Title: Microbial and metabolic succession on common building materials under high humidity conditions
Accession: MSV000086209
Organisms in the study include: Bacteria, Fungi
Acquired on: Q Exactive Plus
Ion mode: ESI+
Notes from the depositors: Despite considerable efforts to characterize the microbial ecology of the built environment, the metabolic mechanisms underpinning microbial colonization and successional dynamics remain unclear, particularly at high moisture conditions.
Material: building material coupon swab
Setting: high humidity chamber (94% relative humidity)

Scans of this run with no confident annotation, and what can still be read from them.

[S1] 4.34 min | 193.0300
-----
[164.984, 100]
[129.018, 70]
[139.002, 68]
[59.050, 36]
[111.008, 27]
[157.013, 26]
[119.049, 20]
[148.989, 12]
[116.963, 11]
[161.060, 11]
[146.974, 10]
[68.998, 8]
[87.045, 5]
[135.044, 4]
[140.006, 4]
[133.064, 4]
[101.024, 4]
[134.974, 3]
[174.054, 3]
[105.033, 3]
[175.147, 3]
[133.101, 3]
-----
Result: Low-mass fragments fit 59.050 C3H7O+.

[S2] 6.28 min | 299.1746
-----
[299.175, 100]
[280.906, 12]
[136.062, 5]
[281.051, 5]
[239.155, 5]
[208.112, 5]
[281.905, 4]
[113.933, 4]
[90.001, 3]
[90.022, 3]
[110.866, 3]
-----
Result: Tentative composition C18H23N2O2+.

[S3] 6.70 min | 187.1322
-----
[113.964, 100]
[119.975, 81]
[109.101, 79] = C8H13+
[107.086, 64] = C8H11+
[101.965, 48]
[67.055, 43] = C5H7+
[117.959, 42]
[81.070, 35] = C6H9+
[123.081, 32] = C8H11O+
[93.070, 27] = C7H9+
[153.091, 18] = C9H13O2+
[69.070, 18] = C5H9+
[163.965, 16]
[109.065, 15] = C7H9O+
[72.938, 15]
[118.968, 15]
[125.096, 15] = C8H13O+
[145.954, 15]
[155.106, 14] = C9H15O2+
[123.117, 13] = C9H15+
[163.940, 13]
[95.086, 13] = C7H11+
-----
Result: Likely formula C10H18O3 ([M+H]+, ion C10H19O3+).

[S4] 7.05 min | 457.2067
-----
[136.075, 100] = C8H10NO+
[181.097, 29] = C9H13N2O2+
[276.133, 12]
[277.119, 5] = C14H17N2O4+
[147.044, 5] = C9H7O2+
[137.079, 4]
[154.071, 4] = C4H12NO5+
[149.023, 4]
[86.097, 4]
[191.035, 3]
[84.045, 3]
[183.066, 3]
[231.113, 3]
[348.680, 3]
[286.694, 3]
[319.099, 3]
[279.288, 3]
[258.075, 2]
[113.932, 2]
[103.034, 2]
-----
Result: [M+H]+ of C23H28N4O6; a weak lead is Tyr-Gln-Phe, NC(=O)CCC(NC(=O)C(N)Cc1ccc(O)cc1)C(=O)NC(Cc1ccccc1)C(=O)O or something close to it.
Ranked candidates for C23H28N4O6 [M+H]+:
Tyr-Gln-Phe, NC(=O)CCC(NC(=O)C(N)Cc1ccc(O)cc1)C(=O)NC(Cc1ccccc1)C(=O)O 38%
other 62%

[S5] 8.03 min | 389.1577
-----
[167.070, 100] = C9H11O3+
[114.091, 30]
[179.070, 28] = C10H11O3+
[175.075, 16] = C11H11O2+
[137.096, 9] = C9H13O+
[111.045, 8] = C6H7O2+
[129.054, 8] = C6H9O3+
[168.074, 8]
[191.070, 6] = C11H11O3+
[327.123, 6] = C19H19O5+
[138.100, 5]
[83.050, 5] = C5H7O+
[193.086, 5] = C11H13O3+
[137.059, 5] = C8H9O2+
[99.044, 5] = C5H7O2+
[151.075, 5] = C9H11O2+
[149.097, 4]
[119.086, 4]
[161.060, 4]
[121.101, 4]
[94.008, 4]
[95.050, 4]
-----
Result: Likely formula C21H24O7 ([M+H]+, ion C21H25O7+).
Ranked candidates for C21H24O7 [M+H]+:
Simulanol, COc1cc(C2Oc3c(OC)cc(C=CCO)cc3C2CO)cc(OC)c1O 13%
Medioresil, COc1cc(C2OCC3C(c4cc(OC)c(O)c(OC)c4)OCC23)ccc1O 8%
other 79%

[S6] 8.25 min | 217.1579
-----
[155.070, 100]
[173.080, 95]
[217.158, 84] = C15H21O+ precursor
[69.070, 74] = C5H9+
[111.044, 55]
[107.086, 43] = C8H11+
[111.117, 43] = C8H15+
[83.050, 20] = C5H7O+
[147.116, 18] = C11H15+
[145.101, 15] = C11H13+
[89.060, 15]
[101.060, 14]
[95.086, 13] = C7H11+
[109.101, 12] = C8H13+
[137.096, 12] = C9H13O+
[175.112, 12] = C12H15O+
[111.081, 11] = C7H11O+
[119.086, 11] = C9H11+
[161.096, 10] = C11H13O+
[147.080, 10] = C10H11O+
[199.096, 9]
[93.070, 9] = C7H9+
-----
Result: Tentative composition C15H21O+.

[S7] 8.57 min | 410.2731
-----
[177.163, 100] = C13H21+
[195.174, 55] = C13H23O+
[81.070, 27] = C6H9+
[95.085, 14] = C7H11+
[121.101, 13] = C9H13+
[155.010, 12]
[97.102, 11] = C7H13+
[83.086, 9] = C6H11+
[107.086, 9] = C8H11+
[158.084, 8]
[196.177, 8]
[321.387, 8]
[85.029, 7] = C4H5O2+
[97.065, 7] = C6H9O+
[69.070, 6] = C5H9+
[67.055, 6] = C5H7+
[125.095, 6] = C8H13O+
[64.061, 6]
[105.010, 5]
[57.070, 5] = C4H9+
[80.003, 5]
-----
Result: Likely CC(O)CCC1C(COC2OC(CO)C(O)C(O)C2O)CC(O)CC1(C)C or a close isomer (C19H36O8, [M+NH4]+).
Ranked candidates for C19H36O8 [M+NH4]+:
CC(O)CCC1C(COC2OC(CO)C(O)C(O)C2O)CC(O)CC1(C)C 13%
iso-dihydrodendranthemoside A, CC(O)CCC1(O)C(C)CC(OC2OC(CO)C(O)C(O)C2O)CC1(C)C 3%
other 84%

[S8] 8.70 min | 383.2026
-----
[185.042, 100] = C6H10NaO5+
[219.173, 13] = C15H23O+
[221.151, 11] = C12H22NaO2+
[383.203, 9] = C18H32NaO7+ precursor
[70.066, 8]
[162.925, 6]
[308.325, 5]
[81.070, 5] = C6H9+
[79.871, 5]
[75.011, 4]
[66.039, 4]
-----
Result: Tentative composition C18H32NaO7+.
